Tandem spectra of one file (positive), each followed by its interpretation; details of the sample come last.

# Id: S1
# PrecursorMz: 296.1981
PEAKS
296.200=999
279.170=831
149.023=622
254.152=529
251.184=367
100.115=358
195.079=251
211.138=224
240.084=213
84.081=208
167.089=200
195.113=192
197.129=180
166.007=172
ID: Precursor loses C3H6 to 254.152. Low-mass fragments fit 84.081 C5H10N+. Possible markers: 84.081 (lysine or pipecolate immonium). RT 229 s.

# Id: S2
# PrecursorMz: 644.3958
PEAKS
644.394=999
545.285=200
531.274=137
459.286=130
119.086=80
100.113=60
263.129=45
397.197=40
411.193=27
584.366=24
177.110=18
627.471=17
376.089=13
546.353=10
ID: Low-mass fragments fit 119.086 C9H11+. RT 155 s.

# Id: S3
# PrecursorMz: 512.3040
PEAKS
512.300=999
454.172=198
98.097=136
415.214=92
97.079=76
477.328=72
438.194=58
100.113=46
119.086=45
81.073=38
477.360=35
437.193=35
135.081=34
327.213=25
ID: Low-mass fragments fit 119.086 C9H11+, 98.097 C6H12N+. RT 35 s.

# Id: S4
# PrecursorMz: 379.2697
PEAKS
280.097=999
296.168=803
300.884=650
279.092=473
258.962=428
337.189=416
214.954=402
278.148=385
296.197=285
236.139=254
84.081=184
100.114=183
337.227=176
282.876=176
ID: Low-mass fragments fit 84.081 C5H10N+. Possible markers: 84.081 (lysine or pipecolate immonium). RT 801 s.

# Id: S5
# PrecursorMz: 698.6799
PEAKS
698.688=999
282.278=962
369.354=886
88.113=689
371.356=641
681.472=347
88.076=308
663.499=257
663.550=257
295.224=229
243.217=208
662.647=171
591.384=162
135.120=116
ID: Tentative composition C47H88NO2+. A better scan would help confirm this. RT 492 s.

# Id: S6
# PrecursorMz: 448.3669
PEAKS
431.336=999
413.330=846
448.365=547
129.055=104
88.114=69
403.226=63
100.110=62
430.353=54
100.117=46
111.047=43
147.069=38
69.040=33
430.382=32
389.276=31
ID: Precursor loses H2O + NH3 to 413.330. Low-mass fragments fit 129.055 C6H9O3+. RT 196 s.

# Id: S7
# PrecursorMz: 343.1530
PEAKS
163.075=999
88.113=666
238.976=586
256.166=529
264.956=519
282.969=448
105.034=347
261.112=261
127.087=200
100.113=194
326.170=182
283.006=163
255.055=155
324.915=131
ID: Low-mass fragments fit 127.087 C6H11N2O+, 88.113 C5H14N+. RT 823 s.

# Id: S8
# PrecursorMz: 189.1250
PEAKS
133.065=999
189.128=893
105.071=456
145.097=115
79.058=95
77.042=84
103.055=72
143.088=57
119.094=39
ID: Low-mass fragments fit 145.097 C6H13N2O2+. RT 93 s.

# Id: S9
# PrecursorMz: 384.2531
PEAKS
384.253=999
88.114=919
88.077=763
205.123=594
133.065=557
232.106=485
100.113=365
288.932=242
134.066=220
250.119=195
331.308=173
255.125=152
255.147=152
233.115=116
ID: Low-mass fragments fit 100.113 C6H14N+. RT 73 s.

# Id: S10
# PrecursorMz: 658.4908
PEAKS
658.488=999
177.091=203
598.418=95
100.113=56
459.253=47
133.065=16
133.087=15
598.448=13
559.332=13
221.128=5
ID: Low-mass fragments fit 133.087 C6H13O3+, 100.113 C6H14N+. RT 223 s.

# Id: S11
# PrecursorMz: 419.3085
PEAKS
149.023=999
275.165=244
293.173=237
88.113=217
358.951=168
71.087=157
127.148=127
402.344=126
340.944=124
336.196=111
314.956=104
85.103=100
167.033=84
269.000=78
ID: Low-mass fragments fit 127.148 C9H19+, 88.113 C5H14N+, 71.087 C5H11+. RT 794 s.

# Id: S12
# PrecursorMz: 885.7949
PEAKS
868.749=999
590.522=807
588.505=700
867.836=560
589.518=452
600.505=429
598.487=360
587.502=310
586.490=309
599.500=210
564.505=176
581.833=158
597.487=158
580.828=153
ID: Tentative composition C57H105O6+. Another ion of the same compound would help confirm this. RT 606 s.

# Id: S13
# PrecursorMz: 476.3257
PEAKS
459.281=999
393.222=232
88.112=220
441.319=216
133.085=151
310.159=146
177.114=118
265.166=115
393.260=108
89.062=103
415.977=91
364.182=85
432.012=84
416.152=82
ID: Low-mass fragments fit 88.112 C5H14N+. RT 847 s.

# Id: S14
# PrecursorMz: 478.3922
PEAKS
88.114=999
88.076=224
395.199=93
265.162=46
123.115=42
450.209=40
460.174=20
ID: Tentative composition C29H52NO4+. A better scan would help confirm this. RT 452 s.

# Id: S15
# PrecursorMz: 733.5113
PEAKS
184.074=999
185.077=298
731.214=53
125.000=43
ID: Candidate ion formulas, none certain: C38H74N2O9P+, score 0.08. RT 365 s.

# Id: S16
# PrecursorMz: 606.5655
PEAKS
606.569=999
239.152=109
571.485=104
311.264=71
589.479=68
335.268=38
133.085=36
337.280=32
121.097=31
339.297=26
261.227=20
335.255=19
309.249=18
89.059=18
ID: Low-mass fragments fit 121.097 C4H13N2O2+, 89.059 C4H9O2+. Possible markers: 89.059 (polyethylene glycol unit). RT 409 s.

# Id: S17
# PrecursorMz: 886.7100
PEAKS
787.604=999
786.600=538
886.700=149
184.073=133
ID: Tentative composition C50H98N2O8P+. The selected precursor is its M+1 isotope peak. RT 415 s.

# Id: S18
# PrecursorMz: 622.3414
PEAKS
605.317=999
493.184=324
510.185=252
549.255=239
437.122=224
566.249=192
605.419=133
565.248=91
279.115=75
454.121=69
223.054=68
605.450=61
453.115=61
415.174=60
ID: Precursor loses NH3 to 605.317. RT 304 s.

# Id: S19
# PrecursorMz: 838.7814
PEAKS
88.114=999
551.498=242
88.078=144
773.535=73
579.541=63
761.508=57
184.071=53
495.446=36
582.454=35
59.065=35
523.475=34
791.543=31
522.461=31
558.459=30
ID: Tentative composition C52H104NO6+. A better scan would help confirm this. RT 601 s.

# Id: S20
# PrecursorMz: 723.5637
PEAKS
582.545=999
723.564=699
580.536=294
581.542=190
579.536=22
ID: Candidate ion formulas, none certain: C38H80N2O8P+, score 0.20. Precursor loses C2H8NO4P to 582.545. RT 434 s.

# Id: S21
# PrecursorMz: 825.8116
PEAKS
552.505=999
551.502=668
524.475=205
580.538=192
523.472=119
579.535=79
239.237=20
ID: Tentative composition C52H106NO5+. The selected precursor is its M+1 isotope peak. RT 628 s.

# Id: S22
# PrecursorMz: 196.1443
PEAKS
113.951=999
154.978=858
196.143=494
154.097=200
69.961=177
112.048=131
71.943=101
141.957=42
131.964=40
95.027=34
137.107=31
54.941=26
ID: Tentative composition C10H18N3O+. Another ion of the same compound would help confirm this. Much of the strong signal is not assigned to this ion. RT 229 s.

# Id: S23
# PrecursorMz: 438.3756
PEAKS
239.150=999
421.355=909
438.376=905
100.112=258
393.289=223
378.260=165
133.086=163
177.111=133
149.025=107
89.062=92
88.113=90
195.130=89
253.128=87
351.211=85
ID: Low-mass fragments fit 100.112 C6H14N+, 88.113 C5H14N+. RT 293 s.

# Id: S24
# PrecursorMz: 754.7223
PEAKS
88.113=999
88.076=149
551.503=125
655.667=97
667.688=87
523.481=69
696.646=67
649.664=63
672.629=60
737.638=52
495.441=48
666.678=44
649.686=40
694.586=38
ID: Low-mass fragments fit 88.113 C5H14N+, 88.076 C4H10NO+. RT 545 s.

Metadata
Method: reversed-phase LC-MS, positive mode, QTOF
Run type: pooled QC
Study: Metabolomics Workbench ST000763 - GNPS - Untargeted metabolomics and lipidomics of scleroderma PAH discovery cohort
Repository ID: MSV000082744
